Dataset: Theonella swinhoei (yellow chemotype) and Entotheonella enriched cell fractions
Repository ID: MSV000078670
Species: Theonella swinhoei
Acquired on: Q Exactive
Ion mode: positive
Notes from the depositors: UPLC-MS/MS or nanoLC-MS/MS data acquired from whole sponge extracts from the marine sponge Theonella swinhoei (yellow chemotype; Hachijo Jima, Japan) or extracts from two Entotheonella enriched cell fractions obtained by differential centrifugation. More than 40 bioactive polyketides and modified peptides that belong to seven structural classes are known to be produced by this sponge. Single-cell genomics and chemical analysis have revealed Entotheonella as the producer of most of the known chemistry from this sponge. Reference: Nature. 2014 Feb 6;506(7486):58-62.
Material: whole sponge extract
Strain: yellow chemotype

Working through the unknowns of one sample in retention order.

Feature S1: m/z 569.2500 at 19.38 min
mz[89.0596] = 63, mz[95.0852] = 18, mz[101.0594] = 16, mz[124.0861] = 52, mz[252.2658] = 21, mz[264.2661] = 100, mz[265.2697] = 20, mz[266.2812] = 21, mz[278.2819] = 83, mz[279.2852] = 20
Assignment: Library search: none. Formula: undetermined. Small ions: 124.0861 C6H10N3+, 101.0594 C5H9O2+, 95.0852 C7H11+, 89.0596 C4H9O2+. Possible markers: 89.0596 (polyethylene glycol unit).

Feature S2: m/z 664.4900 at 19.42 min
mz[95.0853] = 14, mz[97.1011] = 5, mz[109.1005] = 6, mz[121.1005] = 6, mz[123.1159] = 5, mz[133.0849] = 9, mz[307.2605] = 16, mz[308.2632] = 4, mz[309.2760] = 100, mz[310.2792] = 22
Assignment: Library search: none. Formula: undetermined. Small ions: 133.0849 C6H13O3+, 121.1005 C9H13+, 109.1005 C8H13+, 95.0853 C7H11+.

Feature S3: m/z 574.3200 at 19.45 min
mz[67.0546] = 49 C5H7+, mz[71.0857] = 12 C5H11+, mz[73.0285] = 55 C3H5O2+, mz[81.0698] = 100 C6H9+, mz[89.0596] = 25 C4H9O2+, mz[95.0850] = 12 C7H11+, mz[119.0848] = 52 C9H11+, mz[123.1159] = 49 C9H15+, mz[279.1349] = 12, mz[419.2185] = 12
Assignment: Best ion formula, uncertain: C28H48NO11+. This spectrum alone may not be enough to confirm it.

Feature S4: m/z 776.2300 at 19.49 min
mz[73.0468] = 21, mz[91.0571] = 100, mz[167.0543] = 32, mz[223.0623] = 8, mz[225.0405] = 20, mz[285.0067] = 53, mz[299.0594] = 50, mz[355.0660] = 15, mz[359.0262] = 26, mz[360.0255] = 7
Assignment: Reads as siloxane background ion.

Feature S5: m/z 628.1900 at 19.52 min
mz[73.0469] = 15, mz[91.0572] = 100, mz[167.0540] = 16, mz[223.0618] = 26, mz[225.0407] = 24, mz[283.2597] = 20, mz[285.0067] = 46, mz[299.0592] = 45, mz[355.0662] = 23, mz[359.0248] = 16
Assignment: Reads as siloxane background ion.

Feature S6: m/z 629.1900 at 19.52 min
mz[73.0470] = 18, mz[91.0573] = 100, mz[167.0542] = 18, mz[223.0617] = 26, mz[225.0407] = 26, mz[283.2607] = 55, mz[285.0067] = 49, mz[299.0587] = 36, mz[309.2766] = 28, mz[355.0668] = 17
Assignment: Reads as siloxane background ion.

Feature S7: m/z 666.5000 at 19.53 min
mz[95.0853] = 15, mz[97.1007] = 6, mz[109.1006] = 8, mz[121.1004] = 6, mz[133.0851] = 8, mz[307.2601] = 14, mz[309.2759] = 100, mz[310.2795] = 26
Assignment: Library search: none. Formula: undetermined. Small ions: 133.0851 C6H13O3+, 121.1004 C9H13+, 109.1006 C8H13+, 97.1007 C7H13+, 95.0853 C7H11+.

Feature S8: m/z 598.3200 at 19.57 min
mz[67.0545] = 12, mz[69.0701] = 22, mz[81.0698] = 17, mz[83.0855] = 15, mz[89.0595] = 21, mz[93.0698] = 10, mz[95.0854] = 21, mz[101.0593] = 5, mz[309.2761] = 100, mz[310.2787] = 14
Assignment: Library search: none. Tentative formulas, best first: C30H48NO11+ (score 0.12, explains 88%). Small ions: 101.0593 C5H9O2+, 95.0854 C7H11+, 93.0698 C7H9+, 89.0595 C4H9O2+, 83.0855 C6H11+, 81.0698 C6H9+, 69.0701 C5H9+, 67.0545 C5H7+. Possible markers: 89.0595 (polyethylene glycol unit).

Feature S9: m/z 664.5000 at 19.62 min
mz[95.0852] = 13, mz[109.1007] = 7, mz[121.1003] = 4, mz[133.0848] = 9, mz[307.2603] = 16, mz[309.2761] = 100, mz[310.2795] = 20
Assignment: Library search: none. Formula: undetermined. Small ions: 109.1007 C8H13+, 95.0852 C7H11+.

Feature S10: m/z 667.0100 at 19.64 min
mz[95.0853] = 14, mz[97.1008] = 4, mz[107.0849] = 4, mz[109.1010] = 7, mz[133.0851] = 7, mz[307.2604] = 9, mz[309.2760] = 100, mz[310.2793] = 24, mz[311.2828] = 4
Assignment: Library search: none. Formula: undetermined. Small ions: 133.0851 C6H13O3+, 109.1010 C8H13+, 95.0853 C7H11+.

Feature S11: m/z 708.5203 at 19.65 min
mz[107.0850] = 4 C8H11+, mz[109.1007] = 7 C8H13+, mz[123.1159] = 6 C9H15+, mz[133.0840] = 5, mz[227.1992] = 6 C14H27O2+, mz[307.2606] = 40 C20H35O2+, mz[308.2639] = 8, mz[309.2762] = 100 C20H37O2+, mz[310.2794] = 27
Assignment: Best ion formula, uncertain: C37H74NO11+.
Ranked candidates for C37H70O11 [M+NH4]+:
CCCCCCCCC=CCCCCCCCC(=O)OCCOCCOCCOCCOCCOCCOCCOCCC(=O)OCC (in silico): 0.14
not listed: 0.86

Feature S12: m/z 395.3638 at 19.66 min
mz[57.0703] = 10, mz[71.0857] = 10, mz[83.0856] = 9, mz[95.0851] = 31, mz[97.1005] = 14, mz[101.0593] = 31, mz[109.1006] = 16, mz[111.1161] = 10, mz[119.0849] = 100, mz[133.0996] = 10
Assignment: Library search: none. Formula: undetermined. Small ions: 119.0849 C9H11+, 111.1161 C8H15+, 109.1006 C8H13+, 101.0593 C5H9O2+, 97.1005 C7H13+, 95.0851 C7H11+, 83.0856 C6H11+, 71.0857 C5H11+.

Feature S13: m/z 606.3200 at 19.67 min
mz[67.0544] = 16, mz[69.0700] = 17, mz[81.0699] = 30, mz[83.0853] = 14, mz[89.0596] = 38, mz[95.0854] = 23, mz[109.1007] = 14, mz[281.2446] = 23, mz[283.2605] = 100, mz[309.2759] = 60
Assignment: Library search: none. Formula: undetermined. Small ions: 109.1007 C8H13+, 95.0854 C7H11+, 89.0596 C4H9O2+, 83.0853 C6H11+, 81.0699 C6H9+, 69.0700 C5H9+, 67.0544 C5H7+. Possible markers: 89.0596 (polyethylene glycol unit).

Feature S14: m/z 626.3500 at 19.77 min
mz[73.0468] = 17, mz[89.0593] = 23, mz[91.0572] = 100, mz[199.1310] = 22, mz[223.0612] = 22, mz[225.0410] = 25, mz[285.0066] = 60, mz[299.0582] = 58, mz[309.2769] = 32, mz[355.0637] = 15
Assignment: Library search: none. Formula: undetermined. Small ions: 89.0593 C4H9O2+. Possible markers: 89.0593 (polyethylene glycol unit).

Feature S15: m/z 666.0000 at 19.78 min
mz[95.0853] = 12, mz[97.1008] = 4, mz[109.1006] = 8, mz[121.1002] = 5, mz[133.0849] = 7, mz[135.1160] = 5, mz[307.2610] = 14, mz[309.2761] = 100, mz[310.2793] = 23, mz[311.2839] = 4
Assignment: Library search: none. Formula: undetermined. Small ions: 109.1006 C8H13+, 95.0853 C7H11+.
